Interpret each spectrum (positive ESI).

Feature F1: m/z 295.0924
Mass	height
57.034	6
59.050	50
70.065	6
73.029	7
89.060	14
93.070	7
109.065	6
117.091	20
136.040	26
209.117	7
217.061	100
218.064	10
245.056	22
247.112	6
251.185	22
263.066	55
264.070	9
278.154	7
Losses from the precursor: CH4O to 263.066. Peaks explained: 263.066 C12H11N2O5+, 217.061 C11H9N2O3+, 136.040 C7H6NO2+, 59.050 C3H7O+. Ion C13H15N2O6+, likely [M+H]+ of C13H14N2O6; structure open. Estimated probability 0.72. Observed at 165 s.

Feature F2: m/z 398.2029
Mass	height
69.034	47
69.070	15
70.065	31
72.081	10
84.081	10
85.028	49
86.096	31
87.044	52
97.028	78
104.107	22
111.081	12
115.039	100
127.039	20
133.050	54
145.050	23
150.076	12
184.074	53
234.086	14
Small ions: 133.050 C5H9O4+, 115.039 C5H7O3+, 97.028 C5H5O2+, 87.044 C4H7O2+, 86.096 C5H12N+, 85.028 C4H5O2+, 70.065 C4H8N+, 69.034 C4H5O+. Often a marker: 70.065 (proline immonium); isomers are possible. Formula: undetermined. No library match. Observed at 128 s.

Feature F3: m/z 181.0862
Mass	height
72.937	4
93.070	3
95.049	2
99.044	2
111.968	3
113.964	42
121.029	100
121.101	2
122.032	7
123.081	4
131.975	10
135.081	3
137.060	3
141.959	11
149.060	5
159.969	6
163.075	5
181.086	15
Ion formula probably C10H13O3+. Estimated probability 0.77. Observed at 146 s.
